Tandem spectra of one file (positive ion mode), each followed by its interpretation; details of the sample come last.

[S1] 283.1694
107.0500	999	C7H7O+ (C12H16O lost)
283.1676	607
189.1272	272	C13H17O+ (C6H6O lost)
108.0535	110
267.1504	108
266.2012	86
266.1676	81
107.1235	79
265.1073	79
171.1214	76
106.0523	72
99.0473	69
147.0842	69
229.1567	69	C16H21O+ (C3H2O lost)
160.0600	67
161.0921	67
265.1468	67
265.1764	67
281.1636	62
129.0545	60
213.0968	60
207.1159	57	C16H15+ (C3H8O2 lost)
Result: Likely formula C19H22O2 ([M+H]+, ion C19H23O2+). (p = 0.71). Eluted at 4.3 min.

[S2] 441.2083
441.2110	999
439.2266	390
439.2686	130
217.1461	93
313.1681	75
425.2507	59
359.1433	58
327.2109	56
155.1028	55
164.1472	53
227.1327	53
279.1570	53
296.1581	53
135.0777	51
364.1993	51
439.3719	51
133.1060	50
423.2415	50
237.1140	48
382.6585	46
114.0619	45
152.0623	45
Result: Neutral losses: C6H10O5 to 279.1570. No formula scored well. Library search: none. Eluted at 4.6 min.

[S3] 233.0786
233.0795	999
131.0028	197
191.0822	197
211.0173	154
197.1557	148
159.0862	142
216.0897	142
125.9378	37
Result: Ion formula probably C11H14NaO4+. Another ion of the same compound would help confirm this. Eluted at 4.4 min.

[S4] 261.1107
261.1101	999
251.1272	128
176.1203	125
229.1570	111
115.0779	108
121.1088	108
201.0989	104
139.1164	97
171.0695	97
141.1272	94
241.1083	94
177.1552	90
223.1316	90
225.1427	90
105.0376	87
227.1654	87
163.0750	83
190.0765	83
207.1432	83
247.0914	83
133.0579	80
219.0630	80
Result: Ion formula probably C13H18NaO4+. Another ion of the same compound would help confirm this. Eluted at 4.6 min.

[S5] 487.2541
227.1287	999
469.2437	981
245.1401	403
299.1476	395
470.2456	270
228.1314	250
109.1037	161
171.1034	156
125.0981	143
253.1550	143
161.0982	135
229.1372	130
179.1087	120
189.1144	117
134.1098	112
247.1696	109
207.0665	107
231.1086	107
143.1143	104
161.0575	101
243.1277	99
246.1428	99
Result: Neutral losses: H2O to 469.2437. Ranked ion formulas (unconfirmed): C26H33F2N4O3+ (score 0.09, explains 88%). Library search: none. Eluted at 4.6 min.

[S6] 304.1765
113.0606	999	C6H9O2+ (C8H17NO4 lost)
114.0629	163
287.1528	137
202.0715	109	C8H12NO5+ (C6H14O lost)
114.0824	103
243.0697	100
155.0584	94
185.0853	92
267.2423	92
149.0982	89
175.0542	89
201.1158	86
137.0594	83	C8H9O2+ (C6H17NO4 lost)
269.2155	83
123.1136	77
239.0655	77
244.1856	77
127.0760	74	C7H11O2+ (C7H15NO4 lost)
199.1438	74
269.1535	74
143.1239	72
207.0331	72
Result: Ion formula probably C14H26NO6+. A better scan would help confirm this. (p = 0.71). Eluted at 4.6 min.
Structure candidates for C14H22O6 [M+NH4]+, most likely first: C=C(C)C(=O)OCCOCCOCCOC(=O)C(=C)C 18%; something else 82%

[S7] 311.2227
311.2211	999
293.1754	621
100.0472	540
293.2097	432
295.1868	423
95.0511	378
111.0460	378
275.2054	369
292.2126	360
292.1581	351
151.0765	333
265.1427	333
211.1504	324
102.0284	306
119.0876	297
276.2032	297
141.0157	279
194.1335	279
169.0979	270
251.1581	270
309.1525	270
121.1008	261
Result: Ion formula probably C18H31O4+. A better scan would help confirm this. Much of the strong signal is not assigned to this ion. Eluted at 4.4 min.

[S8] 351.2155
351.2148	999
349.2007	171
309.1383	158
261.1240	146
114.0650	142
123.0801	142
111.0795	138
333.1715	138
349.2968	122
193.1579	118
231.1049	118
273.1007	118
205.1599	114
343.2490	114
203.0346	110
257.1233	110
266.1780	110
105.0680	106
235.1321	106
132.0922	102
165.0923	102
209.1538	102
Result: Ion formula probably C20H31O5+. Eluted at 4.4 min.

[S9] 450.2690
415.2313	999	C21H35O8+ (H2O + NH3 lost)
245.1423	976
227.1296	908	C12H19O4+
189.1127	806	C9H17O4+
397.2156	738
433.2429	704	C21H37O9+ (NH3 lost)
171.1017	613	C9H15O3+
433.2761	602
415.1905	545
415.3080	500
333.1656	488
416.2374	454
348.1779	431
97.1008	420	C7H13+
166.1407	420
107.0864	409	C8H11+
145.0983	409
209.0463	397	C10H9O5+
367.1995	397
137.0592	386	C8H9O2+
323.1887	386	C18H27O5+ (C3H13NO4 lost)
369.2371	386
Result: Composition C21H40NO9+; not identified further. Likely class: Glycerolipids. A better scan would help confirm this. (p = 0.98). Eluted at 4.3 min.

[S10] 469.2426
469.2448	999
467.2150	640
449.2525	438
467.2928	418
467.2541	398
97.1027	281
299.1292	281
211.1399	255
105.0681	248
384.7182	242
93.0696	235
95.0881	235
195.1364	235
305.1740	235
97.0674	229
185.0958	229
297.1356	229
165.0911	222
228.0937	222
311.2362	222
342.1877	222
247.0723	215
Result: Ion formula probably C22H38NaO9+. Another ion of the same compound would help confirm this. Eluted at 4.5 min.

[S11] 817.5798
391.2820	999	C24H39O4+
355.2638	939	C24H35O2+
373.2731	657	C24H37O3+
337.2537	330	C24H33O+
392.2858	214
205.1229	210	C13H17O2+
159.1158	179	C12H15+
161.1324	170	C12H17+
227.1787	160	C17H23+
817.5839	160	precursor
160.1177	157
273.1798	151
226.0858	132
475.2292	129	C26H35O8+
303.1522	126
356.2603	126
374.2796	126
221.1543	119	C14H21O2+
375.2868	119	C24H39O3+
319.1946	116
319.2422	113	C24H31+
325.6957	113
Result: Ion formula probably C48H81O10+. (p = 0.82). Eluted at 4.4 min.

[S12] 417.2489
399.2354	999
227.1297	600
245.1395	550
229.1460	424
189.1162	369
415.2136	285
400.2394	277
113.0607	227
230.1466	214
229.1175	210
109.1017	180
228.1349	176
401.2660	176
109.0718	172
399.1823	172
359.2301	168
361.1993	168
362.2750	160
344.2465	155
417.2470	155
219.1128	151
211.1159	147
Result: Ion formula probably C21H37O8+. A better scan would help confirm this. Eluted at 4.6 min.

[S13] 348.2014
113.0605	999	C6H9O2+
260.2177	125
244.1293	111
331.1712	111
330.2331	97
196.1311	94	C11H18NO2+ (C5H12O5 lost)
231.1235	92	C11H19O5+ (C5H11NO2 lost)
114.0673	86
346.1483	86
188.1182	83
329.2747	83
99.0414	80
181.0380	80
112.9788	78
212.1376	78
275.1190	75
332.1720	75	C15H26NO7+ (CH4 lost)
291.1518	72
304.1937	72
101.0592	69	C5H9O2+
153.0954	69
175.1252	69
Result: Ion formula probably C16H30NO7+. (p = 0.57). Eluted at 4.6 min.
Structure candidates for C16H26O7 [M+NH4]+, most likely first: Tetraethylene glycol dimethacrylate, C=C(C)C(=O)OCCOCCOCCOCCOC(=O)C(=C)C 45%; something else 55%

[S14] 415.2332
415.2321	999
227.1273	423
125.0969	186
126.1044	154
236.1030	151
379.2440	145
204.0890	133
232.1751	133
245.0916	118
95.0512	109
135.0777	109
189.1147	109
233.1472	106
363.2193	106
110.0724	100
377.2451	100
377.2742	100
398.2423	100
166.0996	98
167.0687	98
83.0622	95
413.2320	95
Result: Composition C21H35O8+; not identified further. A better scan would help confirm this. Eluted at 4.3 min.

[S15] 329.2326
157.1238	999	C9H17O2+ (C9H16O3 lost)
311.2217	656	C18H31O4+ (H2O lost)
293.2144	623	C18H29O3+ (2 H2O lost)
139.1125	456	C9H15O+ (C9H18O4 lost)
211.1315	368	C12H19O3+ (C6H14O2 lost)
101.0612	280	C5H9O2+
312.2226	242
173.1173	234	C9H17O3+ (C9H16O2 lost)
275.2017	222	C18H27O2+ (3 H2O lost)
159.1129	209
195.1451	209
327.2687	196
95.0853	192	C7H11+
217.0778	176
294.2189	176
311.1801	176
83.0858	163	C6H11+
219.2102	163	C16H27+ (C2H6O5 lost)
104.8723	159
155.1039	155
247.1350	155
257.1429	155
Result: Ion formula probably C18H33O5+. (p = 0.81). Eluted at 4.5 min.

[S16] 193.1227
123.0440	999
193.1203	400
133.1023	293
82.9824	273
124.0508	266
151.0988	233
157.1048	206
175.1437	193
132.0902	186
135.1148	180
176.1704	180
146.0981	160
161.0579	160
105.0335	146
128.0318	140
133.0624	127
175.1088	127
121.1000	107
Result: Likely formula C12H16O2 ([M+H]+, ion C12H17O2+). Eluted at 4.5 min.

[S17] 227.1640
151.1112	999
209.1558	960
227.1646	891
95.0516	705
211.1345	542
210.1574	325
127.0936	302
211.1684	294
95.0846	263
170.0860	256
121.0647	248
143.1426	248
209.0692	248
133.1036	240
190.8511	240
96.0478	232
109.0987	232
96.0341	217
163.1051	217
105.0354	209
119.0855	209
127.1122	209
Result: Ion formula probably C13H23O3+. Eluted at 4.5 min.

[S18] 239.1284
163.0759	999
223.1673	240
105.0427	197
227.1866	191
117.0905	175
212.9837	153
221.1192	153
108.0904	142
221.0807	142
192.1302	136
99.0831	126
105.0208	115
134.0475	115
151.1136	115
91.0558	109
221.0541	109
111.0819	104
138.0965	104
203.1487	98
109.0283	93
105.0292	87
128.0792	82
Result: Ion formula probably C13H19O4+. Eluted at 4.6 min.

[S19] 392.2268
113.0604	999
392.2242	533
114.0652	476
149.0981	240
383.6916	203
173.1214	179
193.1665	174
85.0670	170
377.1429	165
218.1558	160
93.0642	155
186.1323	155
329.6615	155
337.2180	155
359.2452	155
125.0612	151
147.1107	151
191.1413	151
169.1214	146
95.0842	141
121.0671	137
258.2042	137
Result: Ion formula probably C18H34NO8+. This spectrum alone may not be enough to confirm it. Eluted at 4.6 min.

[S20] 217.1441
217.1435	999	precursor
125.0973	400	C8H13O+ (C3H8O3 lost)
97.1008	176	C7H13+ (C4H8O4 lost)
153.0896	141	C9H13O2+ (C2H8O2 lost)
94.0713	109
99.0790	109	C6H11O+ (C5H10O3 lost)
120.0349	103
171.1011	100	C9H15O3+ (C2H6O lost)
183.0800	97
96.8967	94
171.1447	91
111.0439	88	C6H7O2+ (C5H14O2 lost)
97.0301	82	C5H5O2+ (C6H16O2 lost)
125.0700	79
109.0961	76
181.0861	76
108.0923	73
159.1215	73
173.1174	71	C9H17O3+ (C2H4O lost)
199.0956	71
199.1273	68
201.1324	68
Result: Ion formula probably C11H21O4+. (p = 0.59). Eluted at 4.3 min.
Structure candidates for C11H20O4 [M+H]+, most likely first: azelaic acid monoethyl ester, CCOC(=O)CCCCCCCC(=O)O 19%; something else 81%

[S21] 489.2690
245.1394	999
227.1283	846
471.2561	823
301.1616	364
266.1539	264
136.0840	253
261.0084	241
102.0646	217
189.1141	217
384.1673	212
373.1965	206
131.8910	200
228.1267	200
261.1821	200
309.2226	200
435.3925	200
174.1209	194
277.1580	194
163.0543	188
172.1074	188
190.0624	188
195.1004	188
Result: The ion at 245.1394 would be the monomer if this is a proton-bound dimer. Neutral losses: H2O to 471.2561. Low-mass fragments fit 102.0646 C3H8N3O+. Ranked ion formulas (unconfirmed): C25H37N4O6+ (score 0.19, explains 88%). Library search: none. Eluted at 4.3 min.

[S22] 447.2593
429.2503	999	C22H37O8+ (H2O lost)
245.1370	754	C12H21O5+
259.1541	474	C13H23O5+ (C9H16O4 lost)
241.1432	454	C13H21O4+
189.1128	430	C9H17O4+
149.0248	415	C8H5O3+
411.2411	399	C22H35O7+ (2 H2O lost)
227.1300	383	C12H19O4+
193.0909	229
89.0601	225	C4H9O2+
430.2508	221
149.0607	209	C9H9O2+
171.1008	209	C9H15O3+
445.2175	205
185.1178	201	C10H17O3+
445.2957	190
228.1331	174
203.1301	170	C10H19O4+
241.0804	170
107.0838	154	C8H11+
125.0984	154
351.1762	150
Result: Ion formula probably C22H39O9+. Eluted at 4.6 min.

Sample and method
MS platform: maXis
Run details: run type: blank; method: reverse phase C18, positive ESI, Maxis Impact II
Title: Lululemon clothes study
